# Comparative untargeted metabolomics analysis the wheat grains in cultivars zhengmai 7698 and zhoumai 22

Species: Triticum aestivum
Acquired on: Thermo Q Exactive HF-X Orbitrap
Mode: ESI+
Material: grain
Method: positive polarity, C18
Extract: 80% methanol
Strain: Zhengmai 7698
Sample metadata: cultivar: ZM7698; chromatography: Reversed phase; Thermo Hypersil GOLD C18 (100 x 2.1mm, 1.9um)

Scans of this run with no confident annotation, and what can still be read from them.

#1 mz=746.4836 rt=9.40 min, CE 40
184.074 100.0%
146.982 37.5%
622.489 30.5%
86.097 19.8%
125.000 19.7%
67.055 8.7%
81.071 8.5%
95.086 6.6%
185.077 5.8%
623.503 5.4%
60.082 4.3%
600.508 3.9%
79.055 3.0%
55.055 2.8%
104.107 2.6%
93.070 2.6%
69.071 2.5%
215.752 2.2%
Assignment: By mass alone: 95.086 C7H11+, 86.097 C5H12N+, 81.071 C6H9+, 67.055 C5H7+.

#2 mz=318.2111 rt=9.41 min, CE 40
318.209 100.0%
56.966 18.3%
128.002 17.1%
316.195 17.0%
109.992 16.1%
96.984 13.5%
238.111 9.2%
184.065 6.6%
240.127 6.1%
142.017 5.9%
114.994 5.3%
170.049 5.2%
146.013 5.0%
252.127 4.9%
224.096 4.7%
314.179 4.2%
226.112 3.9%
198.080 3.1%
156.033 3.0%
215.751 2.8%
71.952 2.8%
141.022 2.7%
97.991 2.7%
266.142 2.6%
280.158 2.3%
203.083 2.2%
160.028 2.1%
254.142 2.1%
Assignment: Likely calcium adduct ion: CaC18H32NO+.

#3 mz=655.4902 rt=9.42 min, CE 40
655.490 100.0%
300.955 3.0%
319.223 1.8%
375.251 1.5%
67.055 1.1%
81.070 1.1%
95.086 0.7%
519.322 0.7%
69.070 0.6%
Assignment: Best ion formula, uncertain: C39H68NaO6+.

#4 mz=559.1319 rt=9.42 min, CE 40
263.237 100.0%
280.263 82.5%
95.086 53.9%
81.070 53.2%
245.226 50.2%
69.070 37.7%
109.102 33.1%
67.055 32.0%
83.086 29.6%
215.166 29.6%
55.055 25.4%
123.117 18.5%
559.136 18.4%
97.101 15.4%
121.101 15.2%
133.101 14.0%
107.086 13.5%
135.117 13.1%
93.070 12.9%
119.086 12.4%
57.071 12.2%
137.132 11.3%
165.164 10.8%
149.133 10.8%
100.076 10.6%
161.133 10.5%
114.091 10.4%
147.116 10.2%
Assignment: By mass alone: 165.164 C12H21+, 161.133 C12H17+, 149.133 C11H17+, 147.116 C11H15+, 137.132 C10H17+, 135.117 C10H15+, 133.101 C10H13+, 123.117 C9H15+, 121.101 C9H13+, 119.086 C9H11+, 109.102 C8H13+, 107.086 C8H11+, 97.101 C7H13+, 95.086 C7H11+, 93.070 C7H9+, 83.086 C6H11+, 81.070 C6H9+, 69.070 C5H9+, 67.055 C5H7+, 57.071 C4H9+, 55.055 C4H7+. The spectrum may be mixed.

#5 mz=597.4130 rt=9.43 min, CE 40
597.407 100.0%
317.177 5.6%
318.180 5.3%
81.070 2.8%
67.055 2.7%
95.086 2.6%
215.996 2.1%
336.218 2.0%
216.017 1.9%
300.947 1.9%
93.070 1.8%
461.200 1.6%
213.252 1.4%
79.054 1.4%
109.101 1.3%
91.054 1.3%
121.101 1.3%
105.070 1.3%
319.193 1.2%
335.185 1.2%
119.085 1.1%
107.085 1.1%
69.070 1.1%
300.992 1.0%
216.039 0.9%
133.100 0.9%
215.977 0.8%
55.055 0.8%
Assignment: By mass alone: 119.085 C9H11+, 109.101 C8H13+, 107.085 C8H11+, 105.070 C8H9+, 95.086 C7H11+, 93.070 C7H9+, 91.054 C7H7+, 81.070 C6H9+, 79.054 C6H7+, 69.070 C5H9+, 67.055 C5H7+, 55.055 C4H7+. Commonly read as 91.054 (benzyl or tropylium), though other structures fit.

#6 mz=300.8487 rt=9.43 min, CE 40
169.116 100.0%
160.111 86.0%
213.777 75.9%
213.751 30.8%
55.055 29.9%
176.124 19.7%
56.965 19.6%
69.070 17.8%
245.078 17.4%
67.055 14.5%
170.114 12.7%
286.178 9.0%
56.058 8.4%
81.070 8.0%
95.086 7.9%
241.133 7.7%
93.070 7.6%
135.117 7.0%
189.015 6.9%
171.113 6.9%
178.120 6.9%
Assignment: By mass alone: 95.086 C7H11+, 93.070 C7H9+, 81.070 C6H9+, 69.070 C5H9+, 67.055 C5H7+, 55.055 C4H7+. The spectrum may be mixed.

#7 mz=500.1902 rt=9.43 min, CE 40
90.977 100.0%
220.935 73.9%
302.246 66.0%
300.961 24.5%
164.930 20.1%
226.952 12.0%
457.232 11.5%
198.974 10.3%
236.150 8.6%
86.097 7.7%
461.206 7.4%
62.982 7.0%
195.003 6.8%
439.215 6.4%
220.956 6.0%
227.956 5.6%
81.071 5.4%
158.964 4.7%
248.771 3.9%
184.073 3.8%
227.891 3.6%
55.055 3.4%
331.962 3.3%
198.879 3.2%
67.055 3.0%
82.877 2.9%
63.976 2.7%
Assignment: By mass alone: 86.097 C5H12N+, 81.071 C6H9+. The spectrum may be mixed.

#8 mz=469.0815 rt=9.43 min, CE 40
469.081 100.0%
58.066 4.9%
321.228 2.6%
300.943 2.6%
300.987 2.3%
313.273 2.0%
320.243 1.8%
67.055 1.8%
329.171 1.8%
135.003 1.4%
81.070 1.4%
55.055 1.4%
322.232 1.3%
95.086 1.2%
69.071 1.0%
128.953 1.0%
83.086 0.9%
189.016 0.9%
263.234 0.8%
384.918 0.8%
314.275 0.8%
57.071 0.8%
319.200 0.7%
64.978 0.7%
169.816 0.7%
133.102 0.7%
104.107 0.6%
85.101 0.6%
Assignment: By mass alone: 133.102 C10H13+, 104.107 C5H14NO+, 95.086 C7H11+, 85.101 C6H13+, 83.086 C6H11+, 81.070 C6H9+, 69.071 C5H9+, 67.055 C5H7+, 58.066 C3H8N+, 57.071 C4H9+, 55.055 C4H7+.

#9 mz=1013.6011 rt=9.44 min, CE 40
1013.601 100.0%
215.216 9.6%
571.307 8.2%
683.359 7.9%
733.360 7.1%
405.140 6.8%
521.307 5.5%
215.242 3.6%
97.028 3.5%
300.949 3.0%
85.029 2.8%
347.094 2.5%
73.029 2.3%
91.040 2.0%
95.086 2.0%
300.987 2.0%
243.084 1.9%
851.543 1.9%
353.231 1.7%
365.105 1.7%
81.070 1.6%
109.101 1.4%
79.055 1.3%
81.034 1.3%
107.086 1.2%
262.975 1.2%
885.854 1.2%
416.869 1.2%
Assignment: By mass alone: 109.101 C8H13+, 107.086 C8H11+, 95.086 C7H11+, 91.040 C3H7O3+, 85.029 C4H5O2+, 81.070 C6H9+, 81.034 C5H5O+, 79.055 C6H7+, 73.029 C3H5O2+.

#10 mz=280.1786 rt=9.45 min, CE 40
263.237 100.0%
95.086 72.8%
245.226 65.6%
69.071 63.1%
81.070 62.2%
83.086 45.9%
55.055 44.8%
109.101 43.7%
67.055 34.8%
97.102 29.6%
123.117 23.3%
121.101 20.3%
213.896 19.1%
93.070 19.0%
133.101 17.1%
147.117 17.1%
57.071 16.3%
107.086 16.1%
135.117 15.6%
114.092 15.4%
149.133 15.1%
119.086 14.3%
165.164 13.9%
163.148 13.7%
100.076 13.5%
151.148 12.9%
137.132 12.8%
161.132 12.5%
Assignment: By mass alone: 163.148 C12H19+, 161.132 C12H17+, 151.148 C11H19+, 149.133 C11H17+, 147.117 C11H15+, 137.132 C10H17+, 135.117 C10H15+, 133.101 C10H13+, 123.117 C9H15+, 121.101 C9H13+, 119.086 C9H11+, 114.092 C6H12NO+, 109.101 C8H13+, 107.086 C8H11+, 100.076 C5H10NO+, 97.102 C7H13+, 95.086 C7H11+, 93.070 C7H9+, 83.086 C6H11+, 81.070 C6H9+, 69.071 C5H9+, 67.055 C5H7+, 57.071 C4H9+, 55.055 C4H7+. The spectrum may be mixed.

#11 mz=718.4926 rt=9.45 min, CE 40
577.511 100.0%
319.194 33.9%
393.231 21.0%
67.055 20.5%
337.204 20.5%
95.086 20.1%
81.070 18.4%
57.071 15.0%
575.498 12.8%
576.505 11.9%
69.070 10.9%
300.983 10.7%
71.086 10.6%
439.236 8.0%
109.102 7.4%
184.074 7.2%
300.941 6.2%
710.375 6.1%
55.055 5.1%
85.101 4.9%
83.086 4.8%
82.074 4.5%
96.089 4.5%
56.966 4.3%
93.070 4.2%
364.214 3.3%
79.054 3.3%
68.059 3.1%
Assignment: Ranked ion formulas (unconfirmed): C38H74NO7P2+ (score 0.58, explains 94%). If right, neutral C38H73NO7P2, [M+H]+. Assuming C38H74NO7P2+: fragments: 439.236 C20H41O6P2+, 184.074 C5H15NO4P+, 109.102 C8H13+, 95.086 C7H11+, 93.070 C7H9+, 85.101 C6H13+, 83.086 C6H11+, 81.070 C6H9+, 71.086 C5H11+, 69.070 C5H9+, 67.055 C5H7+, 57.071 C4H9+, 55.055 C4H7+. The spectrum may be mixed.

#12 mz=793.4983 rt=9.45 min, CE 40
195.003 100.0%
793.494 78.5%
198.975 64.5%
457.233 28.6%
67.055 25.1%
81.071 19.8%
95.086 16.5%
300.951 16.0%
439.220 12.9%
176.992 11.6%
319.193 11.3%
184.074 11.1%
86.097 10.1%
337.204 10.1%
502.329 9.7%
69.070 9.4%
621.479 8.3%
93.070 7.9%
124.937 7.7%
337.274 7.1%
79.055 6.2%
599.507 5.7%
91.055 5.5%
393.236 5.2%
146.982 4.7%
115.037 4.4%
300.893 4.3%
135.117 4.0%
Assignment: By mass alone: 95.086 C7H11+, 93.070 C7H9+, 91.055 C7H7+, 86.097 C5H12N+, 81.071 C6H9+, 79.055 C6H7+, 69.070 C5H9+, 67.055 C5H7+.

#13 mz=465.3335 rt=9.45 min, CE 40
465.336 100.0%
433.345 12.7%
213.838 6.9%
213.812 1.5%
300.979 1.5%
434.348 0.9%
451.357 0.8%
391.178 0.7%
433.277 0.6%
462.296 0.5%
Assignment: Ion formula C29H46NaO3+; adduct and structure open. This ion alone may not settle the call.

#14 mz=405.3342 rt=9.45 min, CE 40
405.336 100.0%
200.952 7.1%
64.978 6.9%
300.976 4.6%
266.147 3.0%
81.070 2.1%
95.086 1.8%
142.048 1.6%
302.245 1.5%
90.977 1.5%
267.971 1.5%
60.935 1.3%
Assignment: By mass alone: 95.086 C7H11+, 81.070 C6H9+.

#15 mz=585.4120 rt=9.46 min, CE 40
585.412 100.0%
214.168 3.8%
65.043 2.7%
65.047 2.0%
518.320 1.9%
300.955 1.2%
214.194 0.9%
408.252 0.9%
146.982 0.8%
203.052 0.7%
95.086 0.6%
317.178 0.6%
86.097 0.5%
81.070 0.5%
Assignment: By mass alone: 95.086 C7H11+, 86.097 C5H12N+, 81.070 C6H9+.
